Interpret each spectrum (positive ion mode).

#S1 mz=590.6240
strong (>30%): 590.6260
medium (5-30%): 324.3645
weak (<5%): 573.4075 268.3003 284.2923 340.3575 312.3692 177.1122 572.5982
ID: Ion formula probably C40H80NO+. Estimated probability 0.85. Eluted at 9.4 min.
Peak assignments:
590.6260 = C40H80NO+ (precursor)
340.3575 = C22H46NO+
324.3645 = C22H46N+
268.3003 = C18H38N+
Chance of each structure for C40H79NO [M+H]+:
N-[(E)-docos-13-enyl]octadecanamide, CCCCCCCCC=CCCCCCCCCCCCCNC(=O)CCCCCCCCCCCCCCCCC, p=0.42
N-[(Z)-octadec-9-enyl]docosanamide, CCCCCCCCC=CCCCCCCCCNC(=O)CCCCCCCCCCCCCCCCCCCCC, p=0.21
something else, p=0.37

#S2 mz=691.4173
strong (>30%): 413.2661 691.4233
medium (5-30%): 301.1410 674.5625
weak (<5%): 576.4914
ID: Ion C40H60NaO8+, likely [M+Na]+ of C40H60O8; structure open. Estimated probability 0.74. Eluted at 9.5 min.
Peak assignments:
691.4233 = C40H60NaO8+ (precursor)
301.1410 = C16H22NaO4+

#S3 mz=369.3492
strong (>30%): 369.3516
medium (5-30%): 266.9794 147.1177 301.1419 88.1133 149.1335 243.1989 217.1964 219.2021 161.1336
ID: Small ions: 161.1336 C12H17+, 149.1335 C11H17+, 147.1177 C11H15+, 88.1133 C5H14N+. Eluted at 9.7 min.

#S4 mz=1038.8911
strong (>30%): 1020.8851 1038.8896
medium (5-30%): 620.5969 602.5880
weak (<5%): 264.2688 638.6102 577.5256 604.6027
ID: Ion C62H120NO10+, likely [M+H]+ of C62H119NO10; structure open. Estimated probability 0.98. Eluted at 9.7 min.
Peak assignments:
1038.8896 = C62H120NO10+ (precursor)
1020.8851 = C62H118NO9+ (H2O lost)
620.5969 = C40H78NO3+
602.5880 = C40H76NO2+
264.2688 = C18H34N+
Chance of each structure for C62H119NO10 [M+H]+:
CCCCCCCCCCCCCC=CC(O)C(COC1OC(CO)C(O)C(O)C1OC(=O)CCCCCCCCCCCCCCC)NC(=O)C(O)CCCCCCCCCCCCCCCCCCCC, p=0.30
CCCCCCCCCCCC=CC(O)C(COC1OC(CO)C(O)C(O)C1OC(=O)CCCCCCCCCCCCCCC)NC(=O)C(O)CCCCCCCCCCCCCCCCCCCCCC, p=0.06
something else, p=0.64

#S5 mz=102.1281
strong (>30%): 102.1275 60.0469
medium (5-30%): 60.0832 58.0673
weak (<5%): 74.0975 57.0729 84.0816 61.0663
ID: Ion formula probably C6H16N+. Eluted at 9.4 min.

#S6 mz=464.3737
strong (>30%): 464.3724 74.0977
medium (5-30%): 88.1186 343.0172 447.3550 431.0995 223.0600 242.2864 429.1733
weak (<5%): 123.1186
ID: Ion formula probably C28H50NO4+. A better scan would help confirm this. Estimated probability 0.73. Eluted at 9.4 min.
Peak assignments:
464.3724 = C28H50NO4+ (precursor)
74.0977 = C4H12N+

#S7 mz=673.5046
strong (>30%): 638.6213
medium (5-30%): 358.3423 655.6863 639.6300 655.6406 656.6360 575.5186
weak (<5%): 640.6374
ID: Likely inorganic or metal-containing ion. A better scan would help confirm this. Estimated probability 0.65. Eluted at 9.3 min.

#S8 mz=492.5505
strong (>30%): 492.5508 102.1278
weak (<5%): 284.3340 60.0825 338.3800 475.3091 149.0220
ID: Ion formula probably C34H70N+. A better scan would help confirm this. Estimated probability 0.89. Eluted at 9.7 min.
Peak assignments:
492.5508 = C34H70N+ (precursor)
102.1278 = C6H16N+

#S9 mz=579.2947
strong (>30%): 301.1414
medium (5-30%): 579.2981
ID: The ion is C32H44NaO8+. A better scan would help confirm this. Estimated probability 0.93. Eluted at 9.7 min.

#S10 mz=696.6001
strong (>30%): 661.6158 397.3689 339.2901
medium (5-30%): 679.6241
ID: Ion formula probably C45H78NO4+. A better scan would help confirm this. Eluted at 9.3 min.

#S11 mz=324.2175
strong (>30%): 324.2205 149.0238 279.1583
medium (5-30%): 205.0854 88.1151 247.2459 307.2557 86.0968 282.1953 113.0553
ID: Ion formula probably C18H30NO4+. A better scan would help confirm this. Estimated probability 0.88. Eluted at 9.7 min.
Peak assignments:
324.2205 = C18H30NO4+ (precursor)
279.1583 = C16H23O4+ (C2H7N lost)
149.0238 = C8H5O3+
86.0968 = C5H12N+

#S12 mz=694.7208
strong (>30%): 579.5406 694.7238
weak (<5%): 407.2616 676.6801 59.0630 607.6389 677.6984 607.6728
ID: Likely inorganic or metal-containing ion. Estimated probability 0.80. Eluted at 9.3 min.

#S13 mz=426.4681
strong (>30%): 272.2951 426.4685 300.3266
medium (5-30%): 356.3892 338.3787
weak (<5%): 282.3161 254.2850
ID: Ion C28H60NO+, likely [M+H]+ of C28H59NO; structure open. Estimated probability 0.71. Eluted at 9.6 min.
Peak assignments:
426.4685 = C28H60NO+ (precursor)
356.3892 = C23H50NO+ (C5H10 lost)
338.3787 = C23H48N+ (C5H12O lost)
300.3266 = C19H42NO+
272.2951 = C17H38NO+

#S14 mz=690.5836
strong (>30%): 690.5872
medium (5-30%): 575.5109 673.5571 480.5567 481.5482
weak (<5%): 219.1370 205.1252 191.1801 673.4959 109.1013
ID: Losses from the precursor: NH3 to 673.5571. Small ions: 109.1013 C8H13+. Eluted at 9.5 min.

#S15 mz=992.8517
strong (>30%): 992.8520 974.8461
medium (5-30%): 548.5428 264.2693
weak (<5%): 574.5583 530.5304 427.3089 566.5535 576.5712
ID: The ion is C60H114NO9+. Eluted at 9.4 min.

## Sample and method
Organism: Mus musculus
Run details: time: 24 weeks of age; treatment: high-fat diet plus streptozotocin; material: dorsal root ganglia; strain: C57BL/6
Dataset: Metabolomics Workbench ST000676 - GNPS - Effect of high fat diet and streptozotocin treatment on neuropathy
